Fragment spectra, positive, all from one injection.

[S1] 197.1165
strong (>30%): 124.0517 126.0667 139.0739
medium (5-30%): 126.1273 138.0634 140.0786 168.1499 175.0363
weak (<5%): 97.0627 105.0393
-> Tentative composition C11H17O3+. It comes off at 229 s.

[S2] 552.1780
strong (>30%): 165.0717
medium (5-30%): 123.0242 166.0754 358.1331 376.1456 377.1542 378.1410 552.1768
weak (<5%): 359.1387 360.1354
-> [M+H]+ of C27H31ClFNO8; a weak lead is Haloperidol glucuronide, O=C(CCCN1CCC(OC2OC(C(=O)O)C(O)C(O)C2O)(c2ccc(Cl)cc2)CC1)c1ccc(F)cc1 or something close to it. Class: Organooxygen compounds. It comes off at 230 s.
Chance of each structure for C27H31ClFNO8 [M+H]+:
- 0.54 Haloperidol glucuronide, O=C(CCCN1CCC(OC2OC(C(=O)O)C(O)C(O)C2O)(c2ccc(Cl)cc2)CC1)c1ccc(F)cc1
- 0.46 other
Assigned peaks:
- m/z 123.0242 C7H4FO+
- m/z 165.0717 C10H10FO+
- m/z 378.1410 C24H22ClFN+
- m/z 552.1768 precursor

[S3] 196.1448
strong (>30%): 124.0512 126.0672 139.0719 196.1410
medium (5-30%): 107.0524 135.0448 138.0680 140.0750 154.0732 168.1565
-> No formula scored well. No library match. It comes off at 231 s.

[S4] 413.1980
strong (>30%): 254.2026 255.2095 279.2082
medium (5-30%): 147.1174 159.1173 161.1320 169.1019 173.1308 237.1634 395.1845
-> Low-mass fragments fit 169.1019 C13H13+, 161.1320 C12H17+, 159.1173 C12H15+, 147.1174 C11H15+. No formula scored well. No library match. It comes off at 232 s.

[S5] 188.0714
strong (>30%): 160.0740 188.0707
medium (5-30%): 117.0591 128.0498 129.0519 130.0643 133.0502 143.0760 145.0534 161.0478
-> Tentative composition C11H10NO2+. A better scan would help confirm this. It comes off at 232 s.

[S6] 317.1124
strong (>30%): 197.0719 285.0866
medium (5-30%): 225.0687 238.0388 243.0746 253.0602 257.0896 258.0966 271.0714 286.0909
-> Likely formula C16H16N2O5 ([M+H]+, ion C16H17N2O5+). It comes off at 258 s.
Assigned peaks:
- m/z 197.0719 C12H9N2O+
- m/z 253.0602 C14H9N2O3+ (loss of C2H8O2)
- m/z 271.0714 C14H11N2O4+ (loss of C2H6O)
- m/z 285.0866 C15H13N2O4+ (loss of CH4O)

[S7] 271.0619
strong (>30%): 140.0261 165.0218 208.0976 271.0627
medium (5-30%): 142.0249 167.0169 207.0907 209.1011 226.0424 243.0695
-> Likely formula C15H11ClN2O ([M+H]+, ion C15H12ClN2O+). Class: Benzodiazepines. It comes off at 261 s.
Chance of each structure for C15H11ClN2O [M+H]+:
- 0.30 Nordiazepam, OC1=Nc2ccc(Cl)cc2C(c2ccccc2)=NC1
- 0.16 7-chloro-5-phenyl-1H-1,4-benzodiazepin-3-ol, OC1=CNc2ccc(Cl)cc2C(c2ccccc2)=N1
- 0.06 6-chloro-3-phenyl-2H-quinoxaline-1-carbaldehyde, O=CN1CC(c2ccccc2)=Nc2cc(Cl)ccc21
- 0.06 8-chloro-5-phenyl-1,3-dihydro-1,4-benzodiazepin-2-one, O=C1CN=C(c2ccccc2)c2ccc(Cl)cc2N1
- 0.05 6-chloro-4-phenyl-1,2-dihydroquinazoline-2-carbaldehyde, O=CC1N=C(c2ccccc2)c2cc(Cl)ccc2N1
- 0.37 other
Assigned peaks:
- m/z 140.0261 C7H7ClN+
- m/z 165.0218 C8H6ClN2+
- m/z 207.0907 C14H11N2+ (loss of CHClO)
- m/z 226.0424 C14H9ClN+ (loss of CH3NO)
- m/z 243.0695 C14H12ClN2+ (loss of CO)
- m/z 271.0627 precursor

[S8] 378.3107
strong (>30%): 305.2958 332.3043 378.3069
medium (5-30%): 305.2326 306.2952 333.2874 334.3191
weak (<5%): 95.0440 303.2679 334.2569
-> Formula candidates: C22H40N3O2+ (38% of fragment height). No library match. It comes off at 301 s.

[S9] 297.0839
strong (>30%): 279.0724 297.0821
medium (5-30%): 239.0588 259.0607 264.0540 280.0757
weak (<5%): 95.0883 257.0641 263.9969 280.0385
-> Formula candidates: C14H14N2NaO4+ (36% of fragment height). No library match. It comes off at 301 s.

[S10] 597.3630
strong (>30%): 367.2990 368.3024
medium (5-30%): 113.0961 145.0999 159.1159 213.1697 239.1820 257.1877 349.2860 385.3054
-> Tentative composition C32H53O10+. Another ion of the same compound would help confirm this. It comes off at 310 s.
Assigned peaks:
- m/z 113.0961 C7H13O+
- m/z 159.1159 C12H15+
- m/z 367.2990 C26H39O+

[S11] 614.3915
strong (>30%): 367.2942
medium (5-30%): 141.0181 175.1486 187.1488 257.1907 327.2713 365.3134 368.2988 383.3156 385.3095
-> Tentative composition C32H56NO10+. A better scan would help confirm this. It comes off at 311 s.

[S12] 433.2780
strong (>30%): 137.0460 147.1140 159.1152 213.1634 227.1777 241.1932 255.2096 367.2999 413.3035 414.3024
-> No formula scored well. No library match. It comes off at 312 s.

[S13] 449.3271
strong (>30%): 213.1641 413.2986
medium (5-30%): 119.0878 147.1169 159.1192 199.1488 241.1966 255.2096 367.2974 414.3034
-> Tentative composition C27H45O5+. Another ion of the same compound would help confirm this. Some main peaks are unassigned, so the spectrum may be mixed. It comes off at 314 s.

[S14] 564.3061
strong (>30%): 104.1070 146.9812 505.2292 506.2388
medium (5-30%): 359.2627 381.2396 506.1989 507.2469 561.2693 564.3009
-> A weak lead: LPC 20:5, C28H48NO7P, [M+Na]+. It comes off at 333 s.
Assigned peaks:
- m/z 104.1070 C5H14NO+
- m/z 146.9812 C2H5NaO4P+
- m/z 505.2292 C25H39NaO7P+ (loss of C3H9N)
- m/z 506.2388 C25H40NaO7P+•
- m/z 507.2469 C25H41NaO7P+ (loss of C3H7N)

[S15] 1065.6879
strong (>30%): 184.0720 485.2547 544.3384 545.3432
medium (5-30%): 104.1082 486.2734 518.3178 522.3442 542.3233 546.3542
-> The ion is C52H104N2NaO14P2+. Some main peaks are unassigned, so the spectrum may be mixed. It comes off at 359 s.

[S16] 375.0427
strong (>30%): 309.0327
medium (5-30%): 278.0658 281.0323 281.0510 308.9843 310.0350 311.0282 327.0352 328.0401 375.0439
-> Precursor loses CH2O2 + H2O to 311.0282. No formula scored well. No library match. It comes off at 377 s.

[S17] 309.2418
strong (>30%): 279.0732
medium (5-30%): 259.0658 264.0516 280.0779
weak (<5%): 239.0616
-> Tentative composition C19H33O3+. A better scan would help confirm this. Some main peaks are unassigned, so the spectrum may be mixed. It comes off at 377 s.

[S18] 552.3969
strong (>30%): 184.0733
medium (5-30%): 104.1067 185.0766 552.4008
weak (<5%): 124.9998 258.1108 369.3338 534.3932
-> Probably LPC 20:0 or its isomer PC O-20:0, C28H58NO7P, as [M+H]+. It comes off at 393 s.
Assigned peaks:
- m/z 104.1067 C5H14NO+
- m/z 184.0733 C5H15NO4P+
- m/z 552.4008 precursor

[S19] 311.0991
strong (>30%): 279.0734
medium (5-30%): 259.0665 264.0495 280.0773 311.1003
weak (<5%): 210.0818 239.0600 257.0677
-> Tentatively COC(=O)c1cccnc1Nc1cccc(C(F)(F)F)c1C (C15H13F3N2O2, [M+H]+). It comes off at 405 s.
Chance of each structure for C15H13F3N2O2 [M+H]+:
- 0.54 COC(=O)c1cccnc1Nc1cccc(C(F)(F)F)c1C
- 0.46 other
Assigned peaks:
- m/z 259.0665 C14H9F2N2O+ (loss of CH5FO)
- m/z 264.0495 C13H7F3N2O+•
- m/z 279.0734 C14H10F3N2O+ (loss of CH4O)
- m/z 311.1003 precursor

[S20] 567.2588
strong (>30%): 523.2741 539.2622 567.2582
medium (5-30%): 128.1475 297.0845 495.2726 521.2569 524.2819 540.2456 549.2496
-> Likely formula C33H34N4O5 ([M+H]+, ion C33H35N4O5+). Class: Tetrapyrroles and derivatives. It comes off at 440 s.
Chance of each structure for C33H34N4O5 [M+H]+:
- 0.23 C=Cc1c2[nH]c(c1C)C=C1NC(=C3c4[nH]c(c(C)c4C(=O)C3C(=O)O)C=c3[nH]c(c(C)c3C)=C2)C(CCC(=O)O)C1C
- 0.23 C=Cc1c2[nH]c(c1C)C=C1NC(=C3c4[nH]c(c(C)c4C(=O)C3C(=O)O)C=c3cc(C)c([nH]3)=C2)C(CCC(=O)OC)C1C
- 0.13 C=Cc1c(C)c2[nH]c1=Cc1[nH]c(c(CC)c1C)CC1=C(C)c3c(O)oc(=O)c(c3=N1)=C1N=C(C=2)C(C)C1CCC(=O)O
- 0.41 other
Assigned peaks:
- m/z 495.2726 C31H35N4O2+ (loss of C2O3)
- m/z 521.2569 C32H33N4O3+ (loss of CH2O2)
- m/z 523.2741 C32H35N4O3+ (loss of CO2)
- m/z 539.2622 C32H35N4O4+ (loss of CO)
- m/z 540.2456 C32H34N3O5+ (loss of HCN)
- m/z 549.2496 C33H33N4O4+ (loss of H2O)

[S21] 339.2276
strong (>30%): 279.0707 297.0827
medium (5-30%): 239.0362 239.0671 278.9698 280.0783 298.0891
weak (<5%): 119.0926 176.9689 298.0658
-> Tentative composition C21H32NaO2+. Another ion of the same compound would help confirm this. Some main peaks are unassigned, so the spectrum may be mixed. It comes off at 461 s.

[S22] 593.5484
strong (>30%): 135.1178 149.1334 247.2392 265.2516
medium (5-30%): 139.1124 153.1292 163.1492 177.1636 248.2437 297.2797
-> The ion is C38H73O4+. A better scan would help confirm this. It comes off at 504 s.
Assigned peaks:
- m/z 135.1178 C10H15+
- m/z 139.1124 C9H15O+
- m/z 149.1334 C11H17+
- m/z 163.1492 C12H19+
- m/z 177.1636 C13H21+
- m/z 265.2516 C18H33O+
- m/z 297.2797 C19H37O2+

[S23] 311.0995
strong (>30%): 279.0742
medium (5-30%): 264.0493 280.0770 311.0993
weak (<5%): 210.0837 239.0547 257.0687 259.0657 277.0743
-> Tentatively COC(=O)c1cccnc1Nc1cccc(C(F)(F)F)c1C (C15H13F3N2O2, [M+H]+). It comes off at 525 s.
Chance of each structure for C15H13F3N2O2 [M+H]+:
- 0.54 COC(=O)c1cccnc1Nc1cccc(C(F)(F)F)c1C
- 0.46 other
Assigned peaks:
- m/z 264.0493 C13H7F3N2O+•
- m/z 279.0742 C14H10F3N2O+ (loss of CH4O)
- m/z 311.0993 precursor

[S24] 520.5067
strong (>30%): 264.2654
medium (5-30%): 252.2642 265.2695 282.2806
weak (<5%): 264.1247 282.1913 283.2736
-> The ion is C34H66NO2+. A better scan would help confirm this. Some main peaks are unassigned, so the spectrum may be mixed. It comes off at 565 s.

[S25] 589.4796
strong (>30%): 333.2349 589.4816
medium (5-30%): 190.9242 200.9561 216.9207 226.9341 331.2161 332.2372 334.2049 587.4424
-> Tentative composition C35H66NaO5+. A better scan would help confirm this. Some main peaks are unassigned, so the spectrum may be mixed. It comes off at 587 s.

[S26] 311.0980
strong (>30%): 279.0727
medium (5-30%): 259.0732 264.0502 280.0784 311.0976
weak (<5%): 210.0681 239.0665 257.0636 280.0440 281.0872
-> Tentatively COC(=O)c1cccnc1Nc1cccc(C(F)(F)F)c1C (C15H13F3N2O2, [M+H]+). It comes off at 589 s.
Chance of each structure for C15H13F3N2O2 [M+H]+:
- 0.53 COC(=O)c1cccnc1Nc1cccc(C(F)(F)F)c1C
- 0.47 other
Assigned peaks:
- m/z 264.0502 C13H7F3N2O+•
- m/z 279.0727 C14H10F3N2O+ (loss of CH4O)
- m/z 311.0976 precursor

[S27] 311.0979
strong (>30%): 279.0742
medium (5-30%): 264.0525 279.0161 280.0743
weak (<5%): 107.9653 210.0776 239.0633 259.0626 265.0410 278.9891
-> Tentatively COC(=O)c1cccnc1Nc1cccc(C(F)(F)F)c1C (C15H13F3N2O2, [M+H]+). It comes off at 684 s.
Chance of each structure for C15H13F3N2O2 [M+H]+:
- 0.53 COC(=O)c1cccnc1Nc1cccc(C(F)(F)F)c1C
- 0.47 other
Assigned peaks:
- m/z 239.0633 C11H9F2N2O2+ (loss of C4H5F)
- m/z 264.0525 C13H7F3N2O+•
- m/z 279.0742 C14H10F3N2O+ (loss of CH4O)

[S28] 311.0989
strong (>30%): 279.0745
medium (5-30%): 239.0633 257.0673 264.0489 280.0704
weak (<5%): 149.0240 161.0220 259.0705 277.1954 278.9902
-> Tentatively COC(=O)c1cccnc1Nc1cccc(C(F)(F)F)c1C (C15H13F3N2O2, [M+H]+). It comes off at 815 s.
Chance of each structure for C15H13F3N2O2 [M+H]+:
- 0.52 COC(=O)c1cccnc1Nc1cccc(C(F)(F)F)c1C
- 0.48 other
Assigned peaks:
- m/z 239.0633 C11H9F2N2O2+ (loss of C4H5F)
- m/z 264.0489 C13H7F3N2O+•
- m/z 279.0745 C14H10F3N2O+ (loss of CH4O)

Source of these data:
Source given for the study: animalia
MS platform: maXis
Preparation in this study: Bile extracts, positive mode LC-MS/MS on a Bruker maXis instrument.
Method: positive mode LC-MS/MS, maXis
Material: bile
Title: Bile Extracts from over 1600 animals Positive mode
